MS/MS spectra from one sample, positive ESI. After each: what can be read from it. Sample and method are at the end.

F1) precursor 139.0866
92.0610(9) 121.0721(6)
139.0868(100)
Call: Ion C7H11N2O+, likely [M+H]+ of C7H10N2O; structure open. Retention time: 4.8 min.

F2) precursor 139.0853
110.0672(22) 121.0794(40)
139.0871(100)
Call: Best ion formula, uncertain: C7H11N2O+. A better scan would help confirm this. Retention time: 4.8 min.

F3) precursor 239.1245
95.0816(11) 147.1175(16) [C11H15+ (loss of H5NaO4)]
180.1145(10) 239.1252(100) [C11H20NaO4+ (precursor)]
Call: Ion C11H20NaO4+, likely [M+Na]+ of C11H20O4; structure open. Another ion of the same compound would help confirm this. (p = 0.89). Retention time: 4.9 min.

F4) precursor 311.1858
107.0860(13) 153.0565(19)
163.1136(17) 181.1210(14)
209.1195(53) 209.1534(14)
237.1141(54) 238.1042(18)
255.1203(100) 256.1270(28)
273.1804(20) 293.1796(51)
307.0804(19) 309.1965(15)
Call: By mass alone: 107.0860 C8H11+. No formula scored well. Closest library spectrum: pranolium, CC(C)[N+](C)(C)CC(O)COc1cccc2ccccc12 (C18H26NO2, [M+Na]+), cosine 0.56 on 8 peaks; too weak to name it. Retention time: 4.9 min.

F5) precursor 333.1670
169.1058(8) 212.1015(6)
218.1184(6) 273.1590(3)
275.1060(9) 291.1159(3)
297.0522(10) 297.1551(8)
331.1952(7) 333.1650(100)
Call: Best ion formula, uncertain: C17H26NaO5+. Another ion of the same compound would help confirm this. Retention time: 4.9 min.

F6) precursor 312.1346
135.1217(3) 167.0608(6) [C11H7N2+]
185.0703(13) [C11H9N2O+] 212.9746(3)
213.0663(11) [C12H9N2O2+ (loss of C5H9NO)] 248.1224(9)
257.1887(3) 261.1443(3)
266.0828(3) [C16H12NO3+ (loss of CH6N2)] 266.1278(38) [C16H16N3O+ (loss of CH2O2)]
267.1313(11) 268.1381(3)
295.1671(3) 312.1329(100) [C17H18N3O3+ (precursor)]
Call: Best ion formula, uncertain: C17H18N3O3+. (p = 0.57). Retention time: 5.0 min.

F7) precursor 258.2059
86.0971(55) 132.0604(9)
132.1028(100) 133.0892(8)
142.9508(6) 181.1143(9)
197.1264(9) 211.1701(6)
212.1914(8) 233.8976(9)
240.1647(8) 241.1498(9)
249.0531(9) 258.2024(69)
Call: By mass alone: 86.0971 C5H12N+. Commonly read as 86.0971 (leucine or isoleucine immonium), though other structures fit. Candidate ion formulas, none certain: C14H28NO3+ (score 0.31, explains 37%). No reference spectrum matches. Retention time: 5.0 min.

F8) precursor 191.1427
103.0555(6) [C8H7+ (loss of C5H12O)] 107.0500(28) [C7H7O+ (loss of C6H12)]
118.0957(2) 121.0570(6)
134.9931(3) 135.0739(20)
136.0824(10) 149.0944(14) [C10H13O+ (loss of C3H6)]
167.9600(4) 191.1431(100) [C13H19O+ (precursor)]
Call: Best ion formula, uncertain: C13H19O+. (p = 0.71). Retention time: 5.0 min.
Candidates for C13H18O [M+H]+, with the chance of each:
- 12% 4-[(E)-hept-1-enyl]phenol, CCCCCC=Cc1ccc(O)cc1
- 88% none of these

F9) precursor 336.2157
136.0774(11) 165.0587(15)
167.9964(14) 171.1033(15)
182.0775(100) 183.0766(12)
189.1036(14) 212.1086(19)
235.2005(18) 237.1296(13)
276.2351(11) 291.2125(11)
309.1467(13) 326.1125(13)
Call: Best ion formula, uncertain: C19H30NO4+. Much of the strong signal is not assigned to this ion. Retention time: 5.0 min.

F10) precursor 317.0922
107.0689(8) 167.1790(9)
169.0405(7) 243.0658(10)
243.0957(13) 271.0865(48) [C18H11N2O+ (loss of CH2O2)]
272.0958(5) 289.0966(44) [C18H13N2O2+ (loss of CO)]
290.0874(8) 290.1159(7)
296.0978(6) 297.2208(5)
315.1923(7) 317.0943(100) [C19H13N2O3+ (precursor)]
Call: Ion C19H13N2O3+, likely [M+H]+ of C19H12N2O3; structure open. A better scan would help confirm this. (p = 0.90). Retention time: 5.0 min.
Candidates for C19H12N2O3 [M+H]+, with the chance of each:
- 15% 1-benzoyl-9H-pyrido[3,4-b]indole-3-carboxylic acid, O=C(O)c1cc2c([nH]c3ccccc32)c(C(=O)c2ccccc2)n1
- 85% none of these

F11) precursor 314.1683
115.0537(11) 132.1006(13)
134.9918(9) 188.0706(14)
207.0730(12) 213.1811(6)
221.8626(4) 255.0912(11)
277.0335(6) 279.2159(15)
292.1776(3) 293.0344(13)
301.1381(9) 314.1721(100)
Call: Ion formula C17H25NNaO3+; adduct and structure open. Another ion of the same compound would help confirm this. Retention time: 5.0 min.

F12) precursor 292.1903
120.0807(46) [C8H10N+] 121.0855(5)
149.0139(5) 161.0136(4)
166.0633(7) 166.0880(100) [C9H12NO2+]
211.1536(6) 233.1134(3)
246.1853(3) 251.0800(5)
272.1365(3) 274.1228(4)
290.1834(5)
Call: Tentatively Phe-C8:0, CCCCCCCC(=O)NC(Cc1ccccc1)C(=O)O (C17H25NO3, [M+H]+). Likely class: Carboxylic acids and derivatives. (p = 0.52). Retention time: 5.1 min.
Candidates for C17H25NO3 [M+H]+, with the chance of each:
- 52% Phe-C8:0, CCCCCCCC(=O)NC(Cc1ccccc1)C(=O)O
- 48% none of these

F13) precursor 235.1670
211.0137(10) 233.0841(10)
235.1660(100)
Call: Best ion formula, uncertain: C15H23O2+. A better scan would help confirm this. Retention time: 5.1 min.

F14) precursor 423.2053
175.1192(12) [C6H15N4O2+] 183.1405(12)
211.1353(11) 223.0698(15) [C10H11N2O4+]
245.2270(16) 280.1097(11)
280.1478(92) 283.1046(12) [C16H15N2O3+]
308.1382(100) [C18H18N3O2+] 309.1356(17)
337.7989(13) 399.0034(11)
412.1003(14) 423.2011(25) [C23H27N4O4+ (precursor)]
Call: Ion C23H27N4O4+, likely [M+H]+ of C23H26N4O4; structure open. Likely class: Carboxylic acids and derivatives. A better scan would help confirm this. (p = 0.84). Retention time: 5.1 min.
Candidates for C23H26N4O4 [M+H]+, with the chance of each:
- 15% CCC(C)C(NC(=O)c1cc2c(cn1)[nH]c1ccccc12)C(=O)N1CCCC1C(=O)O
- 12% CC(C)CC(NC(=O)c1cc2c(cn1)[nH]c1ccccc12)C(=O)N1CCCC1C(=O)O
- 73% none of these

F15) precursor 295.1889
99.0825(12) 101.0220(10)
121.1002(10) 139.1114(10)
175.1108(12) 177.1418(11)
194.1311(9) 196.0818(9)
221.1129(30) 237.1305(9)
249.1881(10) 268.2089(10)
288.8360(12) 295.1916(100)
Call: Ion formula C17H27O4+; adduct and structure open. A better scan would help confirm this. Retention time: 5.2 min.

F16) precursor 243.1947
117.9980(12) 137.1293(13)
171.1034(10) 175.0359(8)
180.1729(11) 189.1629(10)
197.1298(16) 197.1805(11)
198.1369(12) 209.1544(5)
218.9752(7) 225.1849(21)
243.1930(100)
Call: Best ion formula, uncertain: C14H27O3+. A better scan would help confirm this. Retention time: 5.2 min.

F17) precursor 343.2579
83.0679(16) 102.0524(13)
111.1173(13) [C8H15+] 129.0648(60) [C5H9N2O2+]
130.0503(97) [C5H8NO3+] 131.0548(24)
146.9494(18) 147.0753(58) [C5H11N2O3+]
179.1705(16) 280.2219(13)
297.1933(15) 326.2336(51) [C18H32NO4+ (loss of NH3)]
341.1393(20) 343.2588(100) [C18H35N2O4+ (precursor)]
Call: Ion C18H35N2O4+, likely [M+H]+ of C18H34N2O4; structure open. Likely class: Carboxylic acids and derivatives. (p = 0.83). Retention time: 5.2 min.

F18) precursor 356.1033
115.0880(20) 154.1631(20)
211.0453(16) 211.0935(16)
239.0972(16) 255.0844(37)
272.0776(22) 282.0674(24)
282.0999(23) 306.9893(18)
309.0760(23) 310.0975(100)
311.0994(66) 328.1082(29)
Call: Neutral losses: CO to 328.1082. Candidate ion formulas, none certain: C16H17F3N3OS+ (score 0.89, explains 87%). Top candidate: [M+H]+ of C16H16F3N3OS. Under C16H17F3N3OS+: fragments: 328.1082 C15H17F3N3S+, 311.0994 C15H17F2N2OS+, 115.0880 C5H11N2O+. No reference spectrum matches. Retention time: 5.2 min.

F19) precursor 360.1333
102.0658(7) [C3H8N3O+] 129.1027(6)
167.0584(17) [C11H7N2+] 185.0702(26) [C11H9N2O+]
194.0761(5) 195.0553(8) [C12H7N2O+]
213.0689(20) [C17H9+] 228.1864(7)
241.9902(7) 314.1286(41) [C20H16N3O+ (loss of CH2O2)]
315.1314(10) 319.1715(6)
341.3021(7) 360.1358(100) [C21H18N3O3+ (precursor)]
Call: Ion C21H18N3O3+, likely [M+H]+ of C21H17N3O3; structure open. (p = 0.70). Retention time: 5.3 min.

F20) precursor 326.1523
121.1066(6) 167.0625(33)
181.0735(5) 185.0699(20) [C11H9N2O+]
186.0766(8) 213.0595(12)
224.0806(6) [C13H10N3O+] 262.1191(5) [C13H16N3O3+ (loss of C5H4)]
280.1432(61) [C17H18N3O+ (loss of CH2O2)] 281.1450(17)
285.2878(5) 318.6720(5)
324.1366(5) 326.1517(100) [C18H20N3O3+ (precursor)]
Call: Ion C18H20N3O3+, likely [M+H]+ of C18H19N3O3; structure open. A better scan would help confirm this. (p = 0.73). Retention time: 5.3 min.

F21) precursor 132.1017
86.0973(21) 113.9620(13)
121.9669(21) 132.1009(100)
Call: Ion C6H14NO2+, likely [M+H]+ of C6H13NO2; structure open. Retention time: 5.3 min.

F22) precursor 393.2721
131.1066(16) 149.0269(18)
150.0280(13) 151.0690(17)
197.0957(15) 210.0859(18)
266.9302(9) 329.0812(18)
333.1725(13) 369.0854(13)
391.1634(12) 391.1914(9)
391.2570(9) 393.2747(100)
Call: Best ion formula, uncertain: C20H38N2NaO4+. Another ion of the same compound would help confirm this. Retention time: 5.4 min.

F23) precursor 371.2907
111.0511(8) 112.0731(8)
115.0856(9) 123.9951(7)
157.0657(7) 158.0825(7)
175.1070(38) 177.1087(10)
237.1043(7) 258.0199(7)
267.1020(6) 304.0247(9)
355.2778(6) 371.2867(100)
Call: Best ion formula, uncertain: C20H39N2O4+. A better scan would help confirm this. Retention time: 5.4 min.

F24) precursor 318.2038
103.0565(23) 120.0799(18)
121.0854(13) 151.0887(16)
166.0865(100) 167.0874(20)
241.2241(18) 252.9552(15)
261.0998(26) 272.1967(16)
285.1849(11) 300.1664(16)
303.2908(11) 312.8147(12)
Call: Best ion formula, uncertain: C19H28NO3+. Retention time: 5.4 min.

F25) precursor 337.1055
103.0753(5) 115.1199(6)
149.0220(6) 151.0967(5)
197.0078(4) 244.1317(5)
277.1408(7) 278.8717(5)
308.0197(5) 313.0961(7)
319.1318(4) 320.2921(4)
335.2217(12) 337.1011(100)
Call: Ion formula C18H18NaO5+; adduct and structure open. Another ion of the same compound would help confirm this. Retention time: 5.4 min.

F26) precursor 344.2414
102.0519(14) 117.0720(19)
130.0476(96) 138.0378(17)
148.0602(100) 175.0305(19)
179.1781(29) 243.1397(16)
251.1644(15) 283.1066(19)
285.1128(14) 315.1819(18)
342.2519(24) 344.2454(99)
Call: Ion C18H34NO5+, likely [M+H]+ of C18H33NO5; structure open. Retention time: 5.4 min.

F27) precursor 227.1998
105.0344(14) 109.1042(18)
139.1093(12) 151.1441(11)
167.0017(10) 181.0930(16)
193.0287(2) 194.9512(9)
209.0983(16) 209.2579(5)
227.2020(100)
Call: Best ion formula, uncertain: C14H27O2+. A better scan would help confirm this. Retention time: 5.5 min.

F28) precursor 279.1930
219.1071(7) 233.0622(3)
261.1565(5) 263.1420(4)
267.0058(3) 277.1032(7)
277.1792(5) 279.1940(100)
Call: Best ion formula, uncertain: C15H28NaO3+. Another ion of the same compound would help confirm this. Retention time: 5.5 min.

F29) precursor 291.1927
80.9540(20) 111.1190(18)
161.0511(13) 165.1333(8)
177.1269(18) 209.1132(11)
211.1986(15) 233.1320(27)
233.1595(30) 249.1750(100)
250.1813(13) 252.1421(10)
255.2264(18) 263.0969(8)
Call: Best ion formula, uncertain: C18H27O3+. A better scan would help confirm this. Much of the strong signal is not assigned to this ion. Retention time: 5.7 min.

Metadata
Sample origin: Staphylococcus epidermidis
Mass spectrometer: maXis
Preparation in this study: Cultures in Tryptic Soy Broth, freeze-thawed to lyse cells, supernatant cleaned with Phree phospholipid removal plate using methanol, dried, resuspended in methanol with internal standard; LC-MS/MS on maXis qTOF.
Sample: setting: healthy human skin isolate; medium: Tryptic Soy Broth; extract: methanol; material: bacterial culture supernatant extract
Study: Staphylococcus healthy skin isolates
